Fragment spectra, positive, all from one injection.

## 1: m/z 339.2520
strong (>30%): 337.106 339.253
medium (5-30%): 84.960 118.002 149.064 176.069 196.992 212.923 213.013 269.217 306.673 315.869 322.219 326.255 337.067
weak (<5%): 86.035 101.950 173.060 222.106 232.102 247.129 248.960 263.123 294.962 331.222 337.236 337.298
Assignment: Tentative composition C18H36NaO4+. This scan alone may not settle the call. Much of the strong signal is not assigned to this ion. Eluted at 5.3 min.

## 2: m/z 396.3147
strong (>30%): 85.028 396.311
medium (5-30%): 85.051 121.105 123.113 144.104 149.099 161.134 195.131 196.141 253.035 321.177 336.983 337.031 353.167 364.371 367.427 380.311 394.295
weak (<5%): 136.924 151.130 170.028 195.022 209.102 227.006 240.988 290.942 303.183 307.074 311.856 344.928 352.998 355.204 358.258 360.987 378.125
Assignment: Tentative composition C23H42NO4+. This scan alone may not settle the call. Eluted at 5.4 min.

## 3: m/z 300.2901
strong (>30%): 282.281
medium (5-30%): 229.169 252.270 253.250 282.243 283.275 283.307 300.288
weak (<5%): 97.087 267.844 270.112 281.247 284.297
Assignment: C18H38NO2+; most likely C18H37NO2 as [M+H]+. No structure assigned. Eluted at 5.4 min.

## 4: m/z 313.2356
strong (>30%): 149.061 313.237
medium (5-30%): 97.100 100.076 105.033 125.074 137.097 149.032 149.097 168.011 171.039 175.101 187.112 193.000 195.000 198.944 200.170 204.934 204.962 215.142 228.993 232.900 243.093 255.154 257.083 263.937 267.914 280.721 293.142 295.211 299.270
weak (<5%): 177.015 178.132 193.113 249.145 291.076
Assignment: Tentative composition C18H33O4+. This scan alone may not settle the call. Eluted at 5.5 min.

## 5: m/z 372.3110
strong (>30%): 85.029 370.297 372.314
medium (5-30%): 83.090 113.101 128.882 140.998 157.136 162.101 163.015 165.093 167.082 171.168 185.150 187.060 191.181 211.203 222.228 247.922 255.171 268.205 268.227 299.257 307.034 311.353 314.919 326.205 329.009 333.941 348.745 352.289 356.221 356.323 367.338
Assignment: Assigned ions: 299.257 C18H35O3+, 268.227 C16H30NO2+, 85.029 C4H5O2+. Tentative composition C21H42NO4+. Eluted at 5.5 min.

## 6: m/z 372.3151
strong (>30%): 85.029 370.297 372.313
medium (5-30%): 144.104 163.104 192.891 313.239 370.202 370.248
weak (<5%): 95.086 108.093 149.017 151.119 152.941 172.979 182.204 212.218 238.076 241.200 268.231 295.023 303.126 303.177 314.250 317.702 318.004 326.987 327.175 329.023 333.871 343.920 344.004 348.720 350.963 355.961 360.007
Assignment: Small ions: 95.086 C7H11+, 85.029 C4H5O2+. Eluted at 5.6 min.

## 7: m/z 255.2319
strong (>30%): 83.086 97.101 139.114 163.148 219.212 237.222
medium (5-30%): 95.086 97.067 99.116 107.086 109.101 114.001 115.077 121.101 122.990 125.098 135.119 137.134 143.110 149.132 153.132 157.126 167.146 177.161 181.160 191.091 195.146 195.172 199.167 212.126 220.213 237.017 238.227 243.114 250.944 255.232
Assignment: Assigned ions: 237.222 C16H29O+, 219.212 C16H27+, 97.101 C7H13+, 83.086 C6H11+. Ion formula C16H31O2+; adduct and structure open. Eluted at 5.7 min.

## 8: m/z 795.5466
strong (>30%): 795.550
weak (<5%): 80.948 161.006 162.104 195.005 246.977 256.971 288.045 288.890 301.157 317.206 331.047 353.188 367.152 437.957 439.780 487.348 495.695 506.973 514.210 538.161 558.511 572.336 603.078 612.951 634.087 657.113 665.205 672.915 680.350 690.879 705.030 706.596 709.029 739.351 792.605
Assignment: Tentative composition C39H80NaO14+. This ion alone may not settle the call. Eluted at 5.7 min.

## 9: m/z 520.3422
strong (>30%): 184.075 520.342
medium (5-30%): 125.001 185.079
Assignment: C26H51NO7P+; most likely C26H50NO7P as [M+H]+. No structure assigned. This scan alone may not settle the call. Eluted at 5.7 min.

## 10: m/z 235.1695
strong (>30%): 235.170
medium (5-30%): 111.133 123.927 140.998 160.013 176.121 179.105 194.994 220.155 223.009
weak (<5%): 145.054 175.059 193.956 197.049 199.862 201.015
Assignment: Tentative composition C15H23O2+. Eluted at 5.7 min.

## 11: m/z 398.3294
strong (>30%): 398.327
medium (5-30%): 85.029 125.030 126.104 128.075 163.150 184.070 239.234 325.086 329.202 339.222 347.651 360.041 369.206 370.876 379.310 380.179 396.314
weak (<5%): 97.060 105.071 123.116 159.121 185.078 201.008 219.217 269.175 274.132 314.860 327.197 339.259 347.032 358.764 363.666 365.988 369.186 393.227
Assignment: Tentative composition C23H44NO4+. This scan alone may not settle the call. Eluted at 5.8 min.

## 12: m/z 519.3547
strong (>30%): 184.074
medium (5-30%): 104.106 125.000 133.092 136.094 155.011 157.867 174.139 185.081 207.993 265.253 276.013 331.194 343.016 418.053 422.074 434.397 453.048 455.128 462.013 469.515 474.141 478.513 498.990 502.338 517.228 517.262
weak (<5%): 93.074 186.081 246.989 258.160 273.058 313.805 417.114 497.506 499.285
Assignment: Assigned ions: 265.253 C18H33O+, 184.074 C5H15NO4P+, 104.106 C5H14NO+. A weak lead: SM 21:2;O2, C26H51N2O6P, [M+H]+. Eluted at 5.8 min.

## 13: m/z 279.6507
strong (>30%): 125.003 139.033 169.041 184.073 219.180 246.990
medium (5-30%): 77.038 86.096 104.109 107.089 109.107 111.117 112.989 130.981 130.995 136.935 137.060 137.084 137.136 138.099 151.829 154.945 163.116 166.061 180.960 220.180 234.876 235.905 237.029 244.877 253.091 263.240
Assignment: Not annotated. Eluted at 5.8 min.

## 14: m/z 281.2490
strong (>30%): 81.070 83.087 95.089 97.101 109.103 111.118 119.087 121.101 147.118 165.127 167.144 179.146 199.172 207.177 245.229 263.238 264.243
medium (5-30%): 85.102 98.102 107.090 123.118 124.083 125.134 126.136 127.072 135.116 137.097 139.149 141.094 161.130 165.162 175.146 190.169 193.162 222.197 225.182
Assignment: Fragment formulas: 263.238 C18H31O+, 167.144 C11H19O+, 165.127 C11H17O+, 147.118 C11H15+, 109.103 C8H13+, 97.101 C7H13+. C18H33O2+; most likely C18H32O2 as [M+H]+. No structure assigned. Eluted at 5.9 min.

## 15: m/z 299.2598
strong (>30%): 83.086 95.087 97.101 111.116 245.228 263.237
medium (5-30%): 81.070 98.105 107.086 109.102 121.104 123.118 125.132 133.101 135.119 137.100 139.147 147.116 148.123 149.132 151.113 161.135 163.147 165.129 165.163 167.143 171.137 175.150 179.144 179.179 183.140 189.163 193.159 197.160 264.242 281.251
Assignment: Fragment formulas: 263.237 C18H31O+, 245.228 C18H29+, 133.101 C10H13+, 111.116 C8H15+, 97.101 C7H13+, 83.086 C6H11+. Ion formula C18H35O3+; adduct and structure open. Eluted at 5.9 min.

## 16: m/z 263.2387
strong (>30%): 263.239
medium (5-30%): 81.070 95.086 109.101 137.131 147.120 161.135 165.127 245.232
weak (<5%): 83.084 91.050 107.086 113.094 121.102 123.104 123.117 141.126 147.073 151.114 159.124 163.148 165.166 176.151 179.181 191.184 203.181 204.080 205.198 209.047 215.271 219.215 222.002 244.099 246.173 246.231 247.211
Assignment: Ion formula C18H31O+; adduct and structure open. Eluted at 5.9 min.

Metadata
Species: Homo sapiens
MS platform: impact
Extract: ethanol-water (9:1)
Method: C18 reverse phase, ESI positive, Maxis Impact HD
Time: day 6
Clinical group: healthy
Material: feces
Project: Malawi Legume Study
